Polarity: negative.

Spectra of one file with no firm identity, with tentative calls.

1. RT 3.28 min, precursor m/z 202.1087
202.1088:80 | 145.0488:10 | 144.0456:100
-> Composition C9H16NO4-; not identified further. This scan alone may not settle the call. Some main peaks are unassigned, so the spectrum may be mixed.

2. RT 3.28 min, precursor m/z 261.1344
261.1346:58 C12H21O6- precursor | 187.0978:100 C9H15O4- (loss of C3H6O2) | 125.0973:75 C8H13O-
-> Composition C12H21O6-; not identified further. Class: Hydroxy acids and derivatives.

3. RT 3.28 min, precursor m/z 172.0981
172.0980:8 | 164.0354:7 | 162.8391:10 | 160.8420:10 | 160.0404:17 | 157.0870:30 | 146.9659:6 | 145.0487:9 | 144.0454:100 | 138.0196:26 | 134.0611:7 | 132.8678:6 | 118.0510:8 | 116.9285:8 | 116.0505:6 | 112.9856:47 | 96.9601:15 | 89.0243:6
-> Tentative composition C8H14NO3-. Some main peaks are unassigned, so the spectrum may be mixed.

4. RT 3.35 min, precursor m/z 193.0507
193.0509:100 C10H9O4- precursor | 178.0274:28 C9H6O4-• | 177.0197:8 C9H5O4- (loss of CH4)
-> C10H9O4-; most likely C10H10O4 as [M-H]-. No structure assigned.

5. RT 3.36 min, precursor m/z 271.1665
271.1664:100 C13H23N2O4- precursor | 243.0552:49 | 185.1661:28 C10H21N2O- (loss of C3H2O3) | 130.0875:22 C6H12NO2- | 116.0719:22 C5H10NO2-
-> C13H23N2O4-; most likely C13H24N2O4 as [M-H]-. No structure assigned. Class: Carboxylic acids and derivatives.
Chance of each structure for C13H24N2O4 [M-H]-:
CC(=O)NC(C(=O)NC(CC(C)C)C(=O)O)C(C)C 10%
CC(=O)NC(CC(C)C)C(=O)NC(C(=O)O)C(C)C 7%
not listed 83%

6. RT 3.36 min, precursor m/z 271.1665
271.1665:100 C13H23N2O4- precursor | 185.1661:34 C10H21N2O- (loss of C3H2O3) | 116.0719:47 C5H10NO2-
-> C13H23N2O4-; most likely C13H24N2O4 as [M-H]-. No structure assigned. Class: Carboxylic acids and derivatives.
Chance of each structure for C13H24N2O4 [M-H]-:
2-(6-acetamidohexanoylamino)-3-methylbutanoic acid, CC(=O)NCCCCCC(=O)NC(C(=O)O)C(C)C 8%
CC(=O)NC(CC(C)C)C(=O)NC(C(=O)O)C(C)C 6%
2-(6-acetamidohexanoylamino)pentanoic acid, CCCC(NC(=O)CCCCCNC(C)=O)C(=O)O 5%
not listed 81%

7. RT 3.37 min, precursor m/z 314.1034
270.1137:87 C16H16NO3- (loss of CO2) | 168.0820:100 C12H10N-
-> C17H16NO5-; most likely C17H17NO5 as [M-H]-. No structure assigned.

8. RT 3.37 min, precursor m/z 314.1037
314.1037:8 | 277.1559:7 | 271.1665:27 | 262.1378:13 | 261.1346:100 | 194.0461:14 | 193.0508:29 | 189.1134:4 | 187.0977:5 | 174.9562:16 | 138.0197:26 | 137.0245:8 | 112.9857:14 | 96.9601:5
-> Composition C17H16NO5-; not identified further. This scan alone may not settle the call. Some main peaks are unassigned, so the spectrum may be mixed.
